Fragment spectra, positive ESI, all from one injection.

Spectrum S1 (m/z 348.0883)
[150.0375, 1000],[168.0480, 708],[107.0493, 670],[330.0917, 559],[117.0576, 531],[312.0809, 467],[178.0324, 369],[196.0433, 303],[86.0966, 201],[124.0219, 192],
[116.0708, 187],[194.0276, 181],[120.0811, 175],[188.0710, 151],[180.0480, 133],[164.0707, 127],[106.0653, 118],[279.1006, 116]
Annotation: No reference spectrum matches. No formula scored well. By mass alone: 120.0811 C8H10N+, 116.0708 C5H10NO2+, 107.0493 C7H7O+, 106.0653 C7H8N+, 86.0966 C5H12N+. Possible markers: 120.0811 (phenylalanine immonium), 86.0966 (leucine or isoleucine immonium). RT 136 s.

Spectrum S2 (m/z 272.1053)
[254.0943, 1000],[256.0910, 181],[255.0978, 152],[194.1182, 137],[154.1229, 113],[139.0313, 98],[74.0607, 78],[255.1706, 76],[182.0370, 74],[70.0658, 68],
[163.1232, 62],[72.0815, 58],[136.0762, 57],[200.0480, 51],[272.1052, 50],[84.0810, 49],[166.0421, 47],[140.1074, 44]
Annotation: C13H19ClNO3+; most likely C13H18ClNO3 as [M+H]+. No structure assigned. (p = 0.87). RT 139 s.
Chance of each structure for C13H18ClNO3 [M+H]+: CC(NC(C)(CO)CO)C(=O)c1cccc(Cl)c1 (in silico) 12%; CC1NC(C)(CO)COC1(O)c1cccc(Cl)c1 (in silico) 4%; 2-(3-chlorophenyl)-4-hydroxy-3,5,5-trimethylmorpholin-2-ol, CC1N(O)C(C)(C)COC1(O)c1cccc(Cl)c1 3%; not listed 81%
Assigned peaks: 70.0658 = C4H8N+; 72.0815 = C4H10N+; 74.0607 = C3H8NO+; 84.0810 = C5H10N+; 136.0762 = C8H10NO+; 139.0313 = C8H8Cl+; 140.1074 = C8H14NO+; 154.1229 = C9H16NO+; 166.0421 = C9H9ClN+; 182.0370 = C9H9ClNO+; 194.1182 = C11H16NO2+; 200.0480 = C9H11ClNO2+; 254.0943 = C13H17ClNO2+; 272.1052 = C13H19ClNO3+ (precursor)

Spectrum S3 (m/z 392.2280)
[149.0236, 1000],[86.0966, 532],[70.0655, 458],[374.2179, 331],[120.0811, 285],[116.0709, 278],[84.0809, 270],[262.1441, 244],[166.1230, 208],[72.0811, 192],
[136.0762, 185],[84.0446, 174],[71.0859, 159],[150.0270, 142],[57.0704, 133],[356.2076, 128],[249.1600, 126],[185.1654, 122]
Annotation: Best ion formula, uncertain: C18H34NO8+. (p = 0.55). RT 139 s.
Assigned peaks: 57.0704 = C4H9+; 70.0655 = C4H8N+; 71.0859 = C5H11+; 72.0811 = C4H10N+; 84.0446 = C4H6NO+; 84.0809 = C5H10N+; 86.0966 = C5H12N+; 116.0709 = C5H10NO2+; 120.0811 = C8H10N+; 136.0762 = C8H10NO+; 149.0236 = C8H5O3+; 166.1230 = C10H16NO+; 262.1441 = C15H20NO3+; 356.2076 = C18H30NO6+; 374.2179 = C18H32NO7+

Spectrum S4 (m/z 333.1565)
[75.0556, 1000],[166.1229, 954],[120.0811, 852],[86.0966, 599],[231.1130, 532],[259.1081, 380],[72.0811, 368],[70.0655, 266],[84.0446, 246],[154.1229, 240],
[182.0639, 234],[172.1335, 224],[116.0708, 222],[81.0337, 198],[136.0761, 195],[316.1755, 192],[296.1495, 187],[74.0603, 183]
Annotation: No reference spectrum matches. Tentative formulas, best first: C16H21N4O4+ 0.23. By mass alone: 172.1335 C9H18NO2+, 166.1229 C10H16NO+, 154.1229 C9H16NO+, 136.0761 C8H10NO+, 120.0811 C8H10N+, 116.0708 C5H10NO2+, 86.0966 C5H12N+, 84.0446 C4H6NO+, 81.0337 C5H5O+, 75.0556 C2H7N2O+, 74.0603 C3H8NO+, 72.0811 C4H10N+, 70.0655 C4H8N+. Possible markers: 136.0761 (tyrosine immonium), 120.0811 (phenylalanine immonium), 86.0966 (leucine or isoleucine immonium). RT 140 s.

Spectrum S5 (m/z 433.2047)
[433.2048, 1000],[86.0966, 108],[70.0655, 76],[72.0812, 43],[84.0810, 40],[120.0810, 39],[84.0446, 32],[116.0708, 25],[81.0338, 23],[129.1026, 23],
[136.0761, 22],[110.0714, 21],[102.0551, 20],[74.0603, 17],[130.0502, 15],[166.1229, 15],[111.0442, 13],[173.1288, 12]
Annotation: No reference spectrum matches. Tentative formulas, best first: C16H29N6O8+ 0.46. By mass alone: 173.1288 C8H17N2O2+, 166.1229 C10H16NO+, 136.0761 C8H10NO+, 130.0502 C5H8NO3+, 129.1026 C6H13N2O+, 120.0810 C8H10N+, 116.0708 C5H10NO2+, 111.0442 C6H7O2+, 110.0714 C5H8N3+, 102.0551 C4H8NO2+, 86.0966 C5H12N+, 84.0810 C5H10N+, 84.0446 C4H6NO+, 81.0338 C5H5O+, 74.0603 C3H8NO+, 72.0812 C4H10N+, 70.0655 C4H8N+. Possible markers: 136.0761 (tyrosine immonium), 120.0810 (phenylalanine immonium), 110.0714 (histidine immonium). RT 142 s.

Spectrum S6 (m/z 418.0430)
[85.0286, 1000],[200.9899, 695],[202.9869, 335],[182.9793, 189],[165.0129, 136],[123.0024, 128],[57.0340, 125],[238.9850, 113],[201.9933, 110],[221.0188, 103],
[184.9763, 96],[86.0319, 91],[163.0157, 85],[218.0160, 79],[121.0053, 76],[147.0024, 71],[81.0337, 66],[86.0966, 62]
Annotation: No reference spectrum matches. No formula scored well. By mass alone: 86.0966 C5H12N+, 85.0286 C4H5O2+, 81.0337 C5H5O+, 57.0340 C3H5O+. RT 143 s.

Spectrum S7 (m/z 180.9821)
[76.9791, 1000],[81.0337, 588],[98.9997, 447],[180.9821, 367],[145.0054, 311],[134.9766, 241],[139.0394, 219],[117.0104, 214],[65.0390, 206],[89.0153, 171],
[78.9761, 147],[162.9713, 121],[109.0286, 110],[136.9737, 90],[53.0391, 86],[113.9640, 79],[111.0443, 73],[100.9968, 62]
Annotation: C6H7Cl2O2+; most likely C6H6Cl2O2 as [M+H]+. No structure assigned. (p = 0.80). RT 144 s.
Chance of each structure for C6H6Cl2O2 [M+H]+: 1,6-dichlorohex-3-ene-2,5-dione, O=C(C=CC(=O)CCl)CCl 17%; not listed 83%
Assigned peaks: 53.0391 = C4H5+; 65.0390 = C5H5+; 76.9791 = C2H2ClO+; 81.0337 = C5H5O+; 89.0153 = C4H6Cl+; 98.9997 = C5H4Cl+; 111.0443 = C6H7O2+; 117.0104 = C5H6ClO+; 134.9766 = C5H5Cl2+; 145.0054 = C6H6ClO2+; 162.9713 = C6H5Cl2O+; 180.9821 = C6H7Cl2O2+ (precursor)

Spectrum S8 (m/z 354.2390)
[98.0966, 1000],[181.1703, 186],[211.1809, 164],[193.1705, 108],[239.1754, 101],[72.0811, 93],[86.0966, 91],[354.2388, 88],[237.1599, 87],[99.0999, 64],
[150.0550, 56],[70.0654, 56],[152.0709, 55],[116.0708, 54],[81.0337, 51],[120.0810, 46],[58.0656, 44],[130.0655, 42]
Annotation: C18H32N3O4+; most likely C18H31N3O4 as [M+H]+. No structure assigned. (p = 0.88). RT 147 s.
Assigned peaks: 58.0656 = C3H8N+; 70.0654 = C4H8N+; 72.0811 = C4H10N+; 81.0337 = C5H5O+; 86.0966 = C5H12N+; 98.0966 = C6H12N+; 116.0708 = C5H10NO2+; 120.0810 = C8H10N+; 130.0655 = C9H8N+; 150.0550 = C8H8NO2+; 152.0709 = C8H10NO2+; 181.1703 = C11H21N2+; 193.1705 = C12H21N2+; 211.1809 = C12H23N2O+; 237.1599 = C13H21N2O2+; 239.1754 = C13H23N2O2+; 354.2388 = C18H32N3O4+ (precursor)

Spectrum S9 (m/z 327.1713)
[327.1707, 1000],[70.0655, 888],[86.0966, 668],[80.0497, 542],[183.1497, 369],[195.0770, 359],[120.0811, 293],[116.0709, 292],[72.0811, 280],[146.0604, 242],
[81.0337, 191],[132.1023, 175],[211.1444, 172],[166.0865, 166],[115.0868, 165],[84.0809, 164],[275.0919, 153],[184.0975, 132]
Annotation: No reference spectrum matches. Tentative formulas, best first: C19H23N2O3+ 0.29. By mass alone: 132.1023 C6H14NO2+, 120.0811 C8H10N+, 116.0709 C5H10NO2+, 115.0868 C5H11N2O+, 86.0966 C5H12N+, 84.0809 C5H10N+, 81.0337 C5H5O+, 80.0497 C5H6N+, 72.0811 C4H10N+, 70.0655 C4H8N+. Possible markers: 120.0811 (phenylalanine immonium), 86.0966 (leucine or isoleucine immonium), 84.0809 (lysine or pipecolate immonium). RT 148 s.

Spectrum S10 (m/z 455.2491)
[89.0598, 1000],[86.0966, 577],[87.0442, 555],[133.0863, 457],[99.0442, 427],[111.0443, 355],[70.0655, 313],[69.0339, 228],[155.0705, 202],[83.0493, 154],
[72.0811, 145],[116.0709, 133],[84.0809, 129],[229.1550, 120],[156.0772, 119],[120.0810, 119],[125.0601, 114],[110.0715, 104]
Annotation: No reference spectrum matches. No formula scored well. By mass alone: 156.0772 C6H10N3O2+, 155.0705 C8H11O3+, 133.0863 C6H13O3+, 125.0601 C7H9O2+, 120.0810 C8H10N+, 116.0709 C5H10NO2+, 111.0443 C6H7O2+, 110.0715 C5H8N3+, 99.0442 C5H7O2+, 89.0598 C4H9O2+, 87.0442 C4H7O2+, 86.0966 C5H12N+, 84.0809 C5H10N+, 83.0493 C5H7O+, 72.0811 C4H10N+, 70.0655 C4H8N+, 69.0339 C4H5O+. Possible markers: 133.0863 (polyethylene glycol unit), 89.0598 (polyethylene glycol unit), 86.0966 (leucine or isoleucine immonium). RT 149 s.

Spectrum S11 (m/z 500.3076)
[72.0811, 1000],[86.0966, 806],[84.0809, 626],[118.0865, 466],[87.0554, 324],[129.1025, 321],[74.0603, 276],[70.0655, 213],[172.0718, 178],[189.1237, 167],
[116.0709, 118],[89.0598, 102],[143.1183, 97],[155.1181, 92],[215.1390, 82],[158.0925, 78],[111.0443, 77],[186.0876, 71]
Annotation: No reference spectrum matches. No formula scored well. By mass alone: 172.0718 C6H10N3O3+, 158.0925 C6H12N3O2+, 155.1181 C8H15N2O+, 143.1183 C7H15N2O+, 129.1025 C6H13N2O+, 118.0865 C5H12NO2+, 116.0709 C5H10NO2+, 111.0443 C6H7O2+, 89.0598 C4H9O2+, 87.0554 C3H7N2O+, 86.0966 C5H12N+, 84.0809 C5H10N+, 74.0603 C3H8NO+, 72.0811 C4H10N+, 70.0655 C4H8N+. Possible markers: 86.0966 (leucine or isoleucine immonium), 84.0809 (lysine or pipecolate immonium), 70.0655 (proline immonium). RT 150 s.

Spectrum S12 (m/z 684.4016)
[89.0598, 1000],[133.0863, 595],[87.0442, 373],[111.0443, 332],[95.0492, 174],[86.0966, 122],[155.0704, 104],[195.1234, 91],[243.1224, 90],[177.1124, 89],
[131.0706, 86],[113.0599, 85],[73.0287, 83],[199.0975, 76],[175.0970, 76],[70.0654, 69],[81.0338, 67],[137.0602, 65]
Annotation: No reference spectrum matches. No formula scored well. By mass alone: 155.0704 C8H11O3+, 137.0602 C8H9O2+, 133.0863 C6H13O3+, 131.0706 C6H11O3+, 113.0599 C6H9O2+, 111.0443 C6H7O2+, 95.0492 C6H7O+, 89.0598 C4H9O2+, 87.0442 C4H7O2+, 86.0966 C5H12N+, 81.0338 C5H5O+, 73.0287 C3H5O2+, 70.0654 C4H8N+. Possible markers: 133.0863 (polyethylene glycol unit), 89.0598 (polyethylene glycol unit). RT 150 s.

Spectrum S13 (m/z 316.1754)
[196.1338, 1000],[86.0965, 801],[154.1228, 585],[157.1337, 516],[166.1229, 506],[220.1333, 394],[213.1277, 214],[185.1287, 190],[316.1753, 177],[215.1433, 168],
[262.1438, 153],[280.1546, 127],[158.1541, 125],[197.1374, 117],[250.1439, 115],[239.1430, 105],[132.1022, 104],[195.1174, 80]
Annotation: C15H26NO6+; most likely C15H25NO6 as [M+H]+. No structure assigned. This scan alone may not settle the call. (p = 0.79). RT 153 s.
Assigned peaks: 86.0965 = C5H12N+; 132.1022 = C6H14NO2+; 154.1228 = C9H16NO+; 158.1541 = C9H20NO+; 166.1229 = C10H16NO+; 196.1338 = C11H18NO2+; 220.1333 = C13H18NO2+; 250.1439 = C14H20NO3+; 262.1438 = C15H20NO3+; 280.1546 = C15H22NO4+; 316.1753 = C15H26NO6+ (precursor)

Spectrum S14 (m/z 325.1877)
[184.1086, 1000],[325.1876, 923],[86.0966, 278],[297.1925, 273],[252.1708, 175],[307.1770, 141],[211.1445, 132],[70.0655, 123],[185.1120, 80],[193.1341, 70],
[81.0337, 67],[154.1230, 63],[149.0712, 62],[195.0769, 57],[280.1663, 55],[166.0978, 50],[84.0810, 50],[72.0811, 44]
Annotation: C15H25N4O4+; most likely C15H24N4O4 as [M+H]+. No structure assigned. Class: Carboxylic acids and derivatives. (p = 0.81). RT 153 s.
Assigned peaks: 70.0655 = C4H8N+; 72.0811 = C4H10N+; 81.0337 = C5H5O+; 84.0810 = C5H10N+; 86.0966 = C5H12N+; 149.0712 = C8H9N2O+; 154.1230 = C9H16NO+; 166.0978 = C8H12N3O+; 184.1086 = C8H14N3O2+; 193.1341 = C11H17N2O+; 195.0769 = C9H11N2O3+; 211.1445 = C11H19N2O2+; 252.1708 = C13H22N3O2+; 280.1663 = C14H22N3O3+; 297.1925 = C14H25N4O3+; 307.1770 = C15H23N4O3+; 325.1876 = C15H25N4O4+ (precursor)

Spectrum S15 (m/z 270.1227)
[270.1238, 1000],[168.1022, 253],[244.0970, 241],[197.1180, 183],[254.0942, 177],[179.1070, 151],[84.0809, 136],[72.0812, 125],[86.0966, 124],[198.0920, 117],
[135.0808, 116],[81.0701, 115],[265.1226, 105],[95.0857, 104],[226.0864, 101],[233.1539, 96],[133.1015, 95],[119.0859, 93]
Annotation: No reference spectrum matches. No formula scored well. By mass alone: 135.0808 C9H11O+, 133.1015 C10H13+, 119.0859 C9H11+, 95.0857 C7H11+, 86.0966 C5H12N+, 84.0809 C5H10N+, 81.0701 C6H9+, 72.0812 C4H10N+. Possible markers: 86.0966 (leucine or isoleucine immonium), 84.0809 (lysine or pipecolate immonium). RT 154 s.

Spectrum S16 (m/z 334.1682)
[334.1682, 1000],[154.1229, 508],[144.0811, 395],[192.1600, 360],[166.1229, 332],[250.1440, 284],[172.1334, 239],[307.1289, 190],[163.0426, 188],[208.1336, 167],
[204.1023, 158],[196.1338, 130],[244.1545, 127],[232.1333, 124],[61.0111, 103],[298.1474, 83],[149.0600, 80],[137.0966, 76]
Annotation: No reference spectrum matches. Tentative formulas, best first: C15H28NO5S+ 0.72. If right, neutral C15H27NO5S, [M+H]+. If C15H28NO5S+: assigned ions: 298.1474 C15H24NO3S+, 250.1440 C14H20NO3+, 244.1545 C12H22NO4+, 232.1333 C14H18NO2+, 208.1336 C12H18NO2+, 204.1023 C12H14NO2+, 196.1338 C11H18NO2+, 192.1600 C9H22NO3+, 172.1334 C9H18NO2+, 166.1229 C10H16NO+, 163.0426 C6H11O3S+, 154.1229 C9H16NO+, 149.0600 C9H9O2+, 144.0811 C10H10N+, 137.0966 C9H13O+, 61.0111 C2H5S+. Precursor loses 2 H2O to 298.1474. RT 154 s.

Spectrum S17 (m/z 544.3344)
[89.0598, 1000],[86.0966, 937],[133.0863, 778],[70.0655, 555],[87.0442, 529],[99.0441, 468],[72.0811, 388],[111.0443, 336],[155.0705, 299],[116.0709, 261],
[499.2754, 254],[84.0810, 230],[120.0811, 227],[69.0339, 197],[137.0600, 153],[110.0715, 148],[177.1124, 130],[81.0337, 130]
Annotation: Best ion formula, uncertain: C24H50NO12+. Another ion of the same compound would help confirm this. (p = 0.51). RT 154 s.
Assigned peaks: 69.0339 = C4H5O+; 70.0655 = C4H8N+; 72.0811 = C4H10N+; 81.0337 = C5H5O+; 84.0810 = C5H10N+; 86.0966 = C5H12N+; 87.0442 = C4H7O2+; 89.0598 = C4H9O2+; 99.0441 = C5H7O2+; 111.0443 = C6H7O2+; 116.0709 = C5H10NO2+; 120.0811 = C8H10N+; 133.0863 = C6H13O3+; 137.0600 = C8H9O2+; 155.0705 = C8H11O3+; 177.1124 = C8H17O4+; 499.2754 = C22H43O12+

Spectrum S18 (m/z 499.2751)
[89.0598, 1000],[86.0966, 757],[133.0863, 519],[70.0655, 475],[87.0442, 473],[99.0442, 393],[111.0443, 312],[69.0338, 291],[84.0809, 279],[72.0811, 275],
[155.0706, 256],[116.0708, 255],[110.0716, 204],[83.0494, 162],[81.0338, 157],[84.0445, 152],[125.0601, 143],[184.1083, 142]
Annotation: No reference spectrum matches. No formula scored well. By mass alone: 155.0706 C8H11O3+, 133.0863 C6H13O3+, 125.0601 C7H9O2+, 116.0708 C5H10NO2+, 111.0443 C6H7O2+, 110.0716 C5H8N3+, 99.0442 C5H7O2+, 89.0598 C4H9O2+, 87.0442 C4H7O2+, 86.0966 C5H12N+, 84.0809 C5H10N+, 84.0445 C4H6NO+, 83.0494 C5H7O+, 81.0338 C5H5O+, 72.0811 C4H10N+, 70.0655 C4H8N+, 69.0338 C4H5O+. Possible markers: 133.0863 (polyethylene glycol unit), 110.0716 (histidine immonium), 89.0598 (polyethylene glycol unit). RT 155 s.

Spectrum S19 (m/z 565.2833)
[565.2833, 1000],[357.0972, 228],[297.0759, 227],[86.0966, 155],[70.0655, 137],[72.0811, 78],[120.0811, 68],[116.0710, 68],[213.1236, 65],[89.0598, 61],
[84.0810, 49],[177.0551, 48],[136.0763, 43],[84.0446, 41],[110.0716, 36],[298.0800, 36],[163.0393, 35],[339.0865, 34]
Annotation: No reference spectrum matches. No formula scored well. By mass alone: 136.0763 C8H10NO+, 120.0811 C8H10N+, 116.0710 C5H10NO2+, 110.0716 C5H8N3+, 89.0598 C4H9O2+, 86.0966 C5H12N+, 84.0810 C5H10N+, 84.0446 C4H6NO+, 72.0811 C4H10N+, 70.0655 C4H8N+. Possible markers: 136.0763 (tyrosine immonium), 120.0811 (phenylalanine immonium), 110.0716 (histidine immonium). RT 158 s.

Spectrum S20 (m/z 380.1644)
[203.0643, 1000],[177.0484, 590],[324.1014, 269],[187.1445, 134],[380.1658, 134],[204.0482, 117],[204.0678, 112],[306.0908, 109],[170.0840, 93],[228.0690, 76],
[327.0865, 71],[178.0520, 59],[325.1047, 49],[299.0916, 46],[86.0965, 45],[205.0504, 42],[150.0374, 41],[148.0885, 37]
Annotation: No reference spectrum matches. Tentative formulas, best first: C18H26N3O4S+ 0.62. If right, neutral C18H25N3O4S, [M+H]+. If C18H26N3O4S+: assigned ions: 324.1014 C14H18N3O4S+, 306.0908 C14H16N3O3S+, 228.0690 C10H14NO3S+, 204.0482 C11H10NOS+, 203.0643 C11H11N2S+, 187.1445 C9H19N2O2+, 177.0484 C9H9N2S+, 150.0374 C8H8NS+, 86.0965 C5H12N+. Precursor loses C4H8 to 324.1014. RT 159 s.

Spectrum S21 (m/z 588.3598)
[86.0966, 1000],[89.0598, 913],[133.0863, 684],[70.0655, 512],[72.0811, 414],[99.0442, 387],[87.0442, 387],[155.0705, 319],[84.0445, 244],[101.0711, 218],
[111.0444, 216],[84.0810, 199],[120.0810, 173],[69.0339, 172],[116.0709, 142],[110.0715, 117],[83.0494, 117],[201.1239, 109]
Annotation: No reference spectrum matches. No formula scored well. By mass alone: 155.0705 C8H11O3+, 133.0863 C6H13O3+, 120.0810 C8H10N+, 116.0709 C5H10NO2+, 111.0444 C6H7O2+, 110.0715 C5H8N3+, 101.0711 C4H9N2O+, 99.0442 C5H7O2+, 89.0598 C4H9O2+, 87.0442 C4H7O2+, 86.0966 C5H12N+, 84.0810 C5H10N+, 84.0445 C4H6NO+, 83.0494 C5H7O+, 72.0811 C4H10N+, 70.0655 C4H8N+, 69.0339 C4H5O+. Possible markers: 133.0863 (polyethylene glycol unit), 120.0810 (phenylalanine immonium), 89.0598 (polyethylene glycol unit). RT 159 s.

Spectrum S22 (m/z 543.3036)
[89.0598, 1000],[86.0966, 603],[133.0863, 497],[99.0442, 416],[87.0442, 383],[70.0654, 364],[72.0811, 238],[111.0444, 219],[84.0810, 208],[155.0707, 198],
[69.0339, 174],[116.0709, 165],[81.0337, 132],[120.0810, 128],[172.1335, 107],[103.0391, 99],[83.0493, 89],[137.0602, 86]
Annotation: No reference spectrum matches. Tentative formulas, best first: C25H43N4O9+ 0.12. By mass alone: 172.1335 C9H18NO2+, 155.0707 C8H11O3+, 137.0602 C8H9O2+, 133.0863 C6H13O3+, 120.0810 C8H10N+, 116.0709 C5H10NO2+, 111.0444 C6H7O2+, 103.0391 C4H7O3+, 99.0442 C5H7O2+, 89.0598 C4H9O2+, 87.0442 C4H7O2+, 86.0966 C5H12N+, 84.0810 C5H10N+, 83.0493 C5H7O+, 81.0337 C5H5O+, 72.0811 C4H10N+, 70.0654 C4H8N+, 69.0339 C4H5O+. Possible markers: 133.0863 (polyethylene glycol unit), 89.0598 (polyethylene glycol unit), 86.0966 (leucine or isoleucine immonium). RT 160 s.

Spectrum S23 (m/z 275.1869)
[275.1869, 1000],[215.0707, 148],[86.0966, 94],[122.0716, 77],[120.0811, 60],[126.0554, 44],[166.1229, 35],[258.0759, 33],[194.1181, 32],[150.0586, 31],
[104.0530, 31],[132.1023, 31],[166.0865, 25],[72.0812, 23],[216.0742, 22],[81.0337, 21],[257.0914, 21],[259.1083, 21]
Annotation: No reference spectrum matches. No formula scored well. By mass alone: 166.1229 C10H16NO+, 122.0716 C6H8N3+, 120.0811 C8H10N+, 86.0966 C5H12N+, 72.0812 C4H10N+. Possible markers: 120.0811 (phenylalanine immonium), 86.0966 (leucine or isoleucine immonium). RT 161 s.

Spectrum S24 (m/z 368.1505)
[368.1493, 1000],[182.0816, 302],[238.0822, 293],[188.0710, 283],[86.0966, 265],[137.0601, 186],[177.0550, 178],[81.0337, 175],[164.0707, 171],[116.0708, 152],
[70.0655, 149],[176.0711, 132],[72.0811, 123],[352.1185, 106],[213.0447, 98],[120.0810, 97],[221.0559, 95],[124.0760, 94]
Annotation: Best ion formula, uncertain: C21H22NO5+. This scan alone may not settle the call. (p = 0.52). RT 161 s.
Assigned peaks: 70.0655 = C4H8N+; 72.0811 = C4H10N+; 81.0337 = C5H5O+; 86.0966 = C5H12N+; 116.0708 = C5H10NO2+; 120.0810 = C8H10N+; 124.0760 = C7H10NO+; 137.0601 = C8H9O2+; 164.0707 = C9H10NO2+; 176.0711 = C10H10NO2+; 177.0550 = C10H9O3+; 182.0816 = C9H12NO3+; 188.0710 = C11H10NO2+; 352.1185 = C20H18NO5+; 368.1493 = C21H22NO5+ (precursor)

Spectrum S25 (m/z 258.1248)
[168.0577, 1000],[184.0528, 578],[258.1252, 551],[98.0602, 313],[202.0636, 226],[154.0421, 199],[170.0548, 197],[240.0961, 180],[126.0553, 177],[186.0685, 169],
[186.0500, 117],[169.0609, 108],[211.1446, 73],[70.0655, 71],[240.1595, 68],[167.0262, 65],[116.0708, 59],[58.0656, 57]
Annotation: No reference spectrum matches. No formula scored well. Precursor loses C4H8 to 202.0636. By mass alone: 126.0553 C6H8NO2+, 116.0708 C5H10NO2+, 98.0602 C5H8NO+, 70.0655 C4H8N+, 58.0656 C3H8N+. RT 162 s.

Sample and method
Source: Homo sapiens
Acquired on: Q Exactive
Preparation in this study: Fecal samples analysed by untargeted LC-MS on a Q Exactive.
Clinical group: inflammatory bowel disease
Material: feces
Study: IBD Stool Samples Metabolomics
